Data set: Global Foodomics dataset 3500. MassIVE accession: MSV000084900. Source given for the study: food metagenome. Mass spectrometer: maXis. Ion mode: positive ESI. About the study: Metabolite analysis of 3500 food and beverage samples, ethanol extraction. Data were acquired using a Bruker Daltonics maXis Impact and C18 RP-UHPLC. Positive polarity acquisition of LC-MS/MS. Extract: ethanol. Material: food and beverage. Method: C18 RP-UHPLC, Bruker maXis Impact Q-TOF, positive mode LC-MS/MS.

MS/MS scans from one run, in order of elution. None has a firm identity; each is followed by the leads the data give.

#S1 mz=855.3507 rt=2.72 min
{(187.1440,24) [C9H19N2O2+]; (215.1410,12) [C10H19N2O3+]; (217.1192,79); (218.1198,10); (256.0948,9); (286.1767,10); (299.1348,11); (327.1307,55); (355.1969,9); (397.1148,12); (412.2152,11); (425.1081,18); (510.1990,9); (513.2684,23); (523.2457,20); (524.2476,8); (541.2646,91); (542.2636,33); (543.2439,19); (611.2473,19); (612.2357,9); (621.2307,9); (639.2393,100); (640.2413,30); (641.2238,9); (757.3723,21); (758.3760,13); (855.3482,65) [C32H56N8O17P+ (precursor)]}
Call: Best ion formula, uncertain: C32H56N8O17P+.

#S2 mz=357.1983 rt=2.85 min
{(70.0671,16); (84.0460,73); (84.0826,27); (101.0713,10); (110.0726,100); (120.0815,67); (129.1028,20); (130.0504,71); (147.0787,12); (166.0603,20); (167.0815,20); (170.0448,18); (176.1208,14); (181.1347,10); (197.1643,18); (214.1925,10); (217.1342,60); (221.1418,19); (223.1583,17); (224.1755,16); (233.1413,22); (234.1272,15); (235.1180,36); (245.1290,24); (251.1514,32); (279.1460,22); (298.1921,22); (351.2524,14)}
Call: Low-mass fragments fit 130.0504 C5H8NO3+, 129.1028 C6H13N2O+, 120.0815 C8H10N+, 101.0713 C4H9N2O+. Commonly read as 120.0815 (phenylalanine immonium), though other structures fit. Formula: undetermined. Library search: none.

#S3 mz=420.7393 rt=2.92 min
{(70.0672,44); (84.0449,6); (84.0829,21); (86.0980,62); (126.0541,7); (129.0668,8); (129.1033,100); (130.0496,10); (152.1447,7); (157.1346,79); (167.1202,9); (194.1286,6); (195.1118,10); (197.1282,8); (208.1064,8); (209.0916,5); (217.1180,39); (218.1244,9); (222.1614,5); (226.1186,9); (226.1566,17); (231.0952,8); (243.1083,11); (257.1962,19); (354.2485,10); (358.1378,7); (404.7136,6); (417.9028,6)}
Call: Low-mass fragments fit 157.1346 C8H17N2O+, 152.1447 C10H18N+, 130.0496 C5H8NO3+, 129.1033 C6H13N2O+, 84.0449 C4H6NO+. Formula: undetermined. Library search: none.

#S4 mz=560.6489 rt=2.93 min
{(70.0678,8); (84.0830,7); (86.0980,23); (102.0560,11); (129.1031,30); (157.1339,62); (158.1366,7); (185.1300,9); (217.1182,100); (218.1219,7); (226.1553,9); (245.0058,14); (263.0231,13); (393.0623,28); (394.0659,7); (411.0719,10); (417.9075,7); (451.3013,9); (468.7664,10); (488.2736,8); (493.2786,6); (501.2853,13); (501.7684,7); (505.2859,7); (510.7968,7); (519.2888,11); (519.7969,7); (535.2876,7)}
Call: Low-mass fragments fit 129.1031 C6H13N2O+, 102.0560 C4H8NO2+. Formula: undetermined. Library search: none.

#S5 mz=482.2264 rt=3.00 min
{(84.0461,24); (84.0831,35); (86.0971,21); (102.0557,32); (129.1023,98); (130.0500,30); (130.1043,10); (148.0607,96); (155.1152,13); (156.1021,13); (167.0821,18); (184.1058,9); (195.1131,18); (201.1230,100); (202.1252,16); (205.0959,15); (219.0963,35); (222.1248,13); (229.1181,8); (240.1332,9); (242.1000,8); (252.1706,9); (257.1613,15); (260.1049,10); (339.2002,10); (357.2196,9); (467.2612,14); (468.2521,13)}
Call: Low-mass fragments fit 130.0500 C5H8NO3+, 102.0557 C4H8NO2+, 86.0971 C5H12N+. Commonly read as 86.0971 (leucine or isoleucine immonium), though other structures fit. Formula: undetermined. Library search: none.

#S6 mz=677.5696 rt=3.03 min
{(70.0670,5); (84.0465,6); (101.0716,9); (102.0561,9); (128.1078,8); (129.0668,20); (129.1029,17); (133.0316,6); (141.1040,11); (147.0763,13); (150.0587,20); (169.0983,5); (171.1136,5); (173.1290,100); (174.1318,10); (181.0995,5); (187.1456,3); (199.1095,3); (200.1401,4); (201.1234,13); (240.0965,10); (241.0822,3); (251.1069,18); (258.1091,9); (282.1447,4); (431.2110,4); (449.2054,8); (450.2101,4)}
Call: Low-mass fragments fit 147.0763 C5H11N2O3+, 129.1029 C6H13N2O+, 128.1078 C7H14NO+, 102.0561 C4H8NO2+, 101.0716 C4H9N2O+. Formula: undetermined. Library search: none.

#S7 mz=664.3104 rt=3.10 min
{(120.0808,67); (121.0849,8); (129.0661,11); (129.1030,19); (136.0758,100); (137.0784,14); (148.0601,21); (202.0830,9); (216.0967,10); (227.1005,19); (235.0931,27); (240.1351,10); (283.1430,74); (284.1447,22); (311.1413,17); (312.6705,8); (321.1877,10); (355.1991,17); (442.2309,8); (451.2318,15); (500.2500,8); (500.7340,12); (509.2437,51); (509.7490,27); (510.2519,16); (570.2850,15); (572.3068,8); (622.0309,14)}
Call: Low-mass fragments fit 129.1030 C6H13N2O+, 129.0661 C5H9N2O2+, 120.0808 C8H10N+. Commonly read as 120.0808 (phenylalanine immonium), though other structures fit. Formula: undetermined. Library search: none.

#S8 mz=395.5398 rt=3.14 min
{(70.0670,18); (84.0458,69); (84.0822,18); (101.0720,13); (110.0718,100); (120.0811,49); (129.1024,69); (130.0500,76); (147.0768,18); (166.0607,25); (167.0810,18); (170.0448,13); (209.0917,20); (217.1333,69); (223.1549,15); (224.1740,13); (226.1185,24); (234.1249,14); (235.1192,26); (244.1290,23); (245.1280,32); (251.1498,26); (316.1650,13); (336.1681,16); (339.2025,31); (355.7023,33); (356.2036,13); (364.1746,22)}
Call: Low-mass fragments fit 147.0768 C5H11N2O3+, 130.0500 C5H8NO3+, 120.0811 C8H10N+, 101.0720 C4H9N2O+. Commonly read as 120.0811 (phenylalanine immonium), though other structures fit. Formula: undetermined. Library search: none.

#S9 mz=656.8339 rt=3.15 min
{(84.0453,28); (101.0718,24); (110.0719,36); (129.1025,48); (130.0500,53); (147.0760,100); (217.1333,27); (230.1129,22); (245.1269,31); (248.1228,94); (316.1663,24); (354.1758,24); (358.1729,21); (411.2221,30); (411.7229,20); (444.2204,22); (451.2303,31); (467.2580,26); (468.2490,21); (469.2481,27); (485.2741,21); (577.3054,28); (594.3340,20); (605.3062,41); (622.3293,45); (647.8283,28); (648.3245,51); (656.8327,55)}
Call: Low-mass fragments fit 130.0500 C5H8NO3+, 101.0718 C4H9N2O+, 84.0453 C4H6NO+. Commonly read as 84.0453 (glutamate or glutamine fragment), though other structures fit. Formula: undetermined. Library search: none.

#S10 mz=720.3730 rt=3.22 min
{(161.0906,14); (171.0758,22) [C5H9N5O2+•]; (171.1125,12); (173.0918,14) [C7H13N2O3+]; (187.1429,32); (189.0860,41); (215.1382,33); (254.1494,24); (261.1433,35); (268.1650,22); (270.1429,100); (271.1461,14); (272.1586,23) [C7H22N5O6+]; (288.1543,59) [C10H20N6O4+•]; (359.1917,56); (362.1900,22); (415.2173,22); (424.2167,26) [C14H30N7O8+]; (433.2292,20); (442.2267,59) [C14H32N7O9+]; (443.2312,16); (460.2366,43) [C14H34N7O10+]; (537.2974,15); (555.3104,42); (556.3149,17); (573.3196,15); (702.3628,13); (720.3724,23) [C30H54N7O13+ (precursor)]}
Call: Ion C30H54N7O13+, likely [M+H]+ of C30H53N7O13; structure open.

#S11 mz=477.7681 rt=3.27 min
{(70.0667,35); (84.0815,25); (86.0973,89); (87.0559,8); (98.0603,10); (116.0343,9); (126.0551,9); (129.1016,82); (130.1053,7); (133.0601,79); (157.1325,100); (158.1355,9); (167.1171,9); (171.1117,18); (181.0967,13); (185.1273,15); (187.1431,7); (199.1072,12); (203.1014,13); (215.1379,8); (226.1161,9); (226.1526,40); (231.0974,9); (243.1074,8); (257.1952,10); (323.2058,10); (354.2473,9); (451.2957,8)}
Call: Low-mass fragments fit 116.0343 C4H6NO3+, 87.0559 C3H7N2O+, 86.0973 C5H12N+, 84.0815 C5H10N+. Commonly read as 86.0973 (leucine or isoleucine immonium), 84.0815 (lysine or pipecolate immonium), though other structures fit. Formula: undetermined. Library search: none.

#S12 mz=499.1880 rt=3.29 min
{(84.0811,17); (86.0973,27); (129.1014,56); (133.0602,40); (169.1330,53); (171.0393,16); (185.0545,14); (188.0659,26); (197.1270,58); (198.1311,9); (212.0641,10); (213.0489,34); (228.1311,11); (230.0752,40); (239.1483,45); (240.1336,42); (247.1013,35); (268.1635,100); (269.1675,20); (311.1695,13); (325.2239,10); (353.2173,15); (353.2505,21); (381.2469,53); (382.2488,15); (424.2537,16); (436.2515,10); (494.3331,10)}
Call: Low-mass fragments fit 86.0973 C5H12N+, 84.0811 C5H10N+. Commonly read as 86.0973 (leucine or isoleucine immonium), 84.0811 (lysine or pipecolate immonium), though other structures fit. Formula: undetermined. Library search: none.

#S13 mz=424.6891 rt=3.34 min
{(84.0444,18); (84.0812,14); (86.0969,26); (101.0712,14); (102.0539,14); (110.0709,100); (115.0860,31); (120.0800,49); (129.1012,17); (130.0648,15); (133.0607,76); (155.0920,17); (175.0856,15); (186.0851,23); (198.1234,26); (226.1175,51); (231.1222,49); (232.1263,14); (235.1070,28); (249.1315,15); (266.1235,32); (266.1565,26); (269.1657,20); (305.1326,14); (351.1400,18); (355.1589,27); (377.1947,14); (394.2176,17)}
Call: Low-mass fragments fit 130.0648 C9H8N+, 110.0709 C5H8N3+, 101.0712 C4H9N2O+, 86.0969 C5H12N+, 84.0812 C5H10N+, 84.0444 C4H6NO+. Commonly read as 130.0648 (indole methylene), 110.0709 (histidine immonium), 86.0969 (leucine or isoleucine immonium), though other structures fit. Formula: undetermined. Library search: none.

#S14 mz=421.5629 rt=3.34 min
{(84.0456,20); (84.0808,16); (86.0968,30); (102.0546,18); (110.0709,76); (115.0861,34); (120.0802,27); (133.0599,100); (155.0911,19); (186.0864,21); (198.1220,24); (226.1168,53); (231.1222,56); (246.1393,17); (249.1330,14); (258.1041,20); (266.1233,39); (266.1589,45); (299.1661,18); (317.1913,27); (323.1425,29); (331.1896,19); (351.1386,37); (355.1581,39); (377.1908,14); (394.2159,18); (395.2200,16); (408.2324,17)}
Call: Low-mass fragments fit 110.0709 C5H8N3+, 102.0546 C4H8NO2+, 86.0968 C5H12N+, 84.0808 C5H10N+, 84.0456 C4H6NO+. Commonly read as 110.0709 (histidine immonium), 86.0968 (leucine or isoleucine immonium), 84.0808 (lysine or pipecolate immonium), though other structures fit. Formula: undetermined. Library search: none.

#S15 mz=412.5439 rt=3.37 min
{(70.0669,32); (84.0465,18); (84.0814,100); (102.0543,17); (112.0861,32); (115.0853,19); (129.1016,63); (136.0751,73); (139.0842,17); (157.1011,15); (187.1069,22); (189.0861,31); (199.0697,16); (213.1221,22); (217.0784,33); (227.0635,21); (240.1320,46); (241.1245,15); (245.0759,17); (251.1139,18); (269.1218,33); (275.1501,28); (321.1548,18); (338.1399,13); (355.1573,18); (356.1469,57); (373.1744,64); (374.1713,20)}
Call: Low-mass fragments fit 157.1011 C12H13+, 84.0814 C5H10N+. Commonly read as 84.0814 (lysine or pipecolate immonium), though other structures fit. Formula: undetermined. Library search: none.

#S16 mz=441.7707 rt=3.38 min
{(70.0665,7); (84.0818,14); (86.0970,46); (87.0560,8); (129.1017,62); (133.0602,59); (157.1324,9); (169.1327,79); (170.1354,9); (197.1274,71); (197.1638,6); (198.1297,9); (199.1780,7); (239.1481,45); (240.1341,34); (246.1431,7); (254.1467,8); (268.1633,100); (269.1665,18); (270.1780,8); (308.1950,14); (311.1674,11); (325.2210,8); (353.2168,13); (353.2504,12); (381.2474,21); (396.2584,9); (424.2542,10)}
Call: Low-mass fragments fit 87.0560 C3H7N2O+, 86.0970 C5H12N+, 84.0818 C5H10N+. Commonly read as 86.0970 (leucine or isoleucine immonium), though other structures fit. Formula: undetermined. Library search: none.

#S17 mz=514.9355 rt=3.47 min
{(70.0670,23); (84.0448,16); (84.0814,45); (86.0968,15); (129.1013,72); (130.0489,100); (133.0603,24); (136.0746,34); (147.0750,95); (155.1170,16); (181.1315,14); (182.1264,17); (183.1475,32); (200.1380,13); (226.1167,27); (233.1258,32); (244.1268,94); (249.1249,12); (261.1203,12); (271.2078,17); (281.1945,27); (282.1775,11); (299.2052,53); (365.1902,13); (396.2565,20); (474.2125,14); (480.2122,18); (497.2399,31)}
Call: Low-mass fragments fit 86.0968 C5H12N+, 84.0814 C5H10N+, 84.0448 C4H6NO+. Commonly read as 86.0968 (leucine or isoleucine immonium), 84.0814 (lysine or pipecolate immonium), 84.0448 (glutamate or glutamine fragment), though other structures fit. Formula: undetermined. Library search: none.

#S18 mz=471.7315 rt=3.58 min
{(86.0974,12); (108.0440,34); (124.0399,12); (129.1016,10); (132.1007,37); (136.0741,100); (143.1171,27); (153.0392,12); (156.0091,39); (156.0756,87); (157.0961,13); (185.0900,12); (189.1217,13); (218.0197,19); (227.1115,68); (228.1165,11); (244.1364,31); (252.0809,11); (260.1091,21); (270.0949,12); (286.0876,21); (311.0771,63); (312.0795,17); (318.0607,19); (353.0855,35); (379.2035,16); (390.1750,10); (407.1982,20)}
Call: Low-mass fragments fit 124.0399 C6H6NO2+, 86.0974 C5H12N+. Formula: undetermined. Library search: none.

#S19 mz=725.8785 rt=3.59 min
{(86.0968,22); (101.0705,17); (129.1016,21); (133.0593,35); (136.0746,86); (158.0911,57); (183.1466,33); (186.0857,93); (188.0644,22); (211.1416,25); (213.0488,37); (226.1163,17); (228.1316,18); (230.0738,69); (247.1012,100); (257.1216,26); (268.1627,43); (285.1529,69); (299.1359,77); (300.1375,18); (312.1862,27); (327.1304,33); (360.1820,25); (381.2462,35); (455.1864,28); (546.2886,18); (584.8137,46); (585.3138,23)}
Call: Low-mass fragments fit 101.0705 C4H9N2O+, 86.0968 C5H12N+. Commonly read as 86.0968 (leucine or isoleucine immonium), though other structures fit. Formula: undetermined. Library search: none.
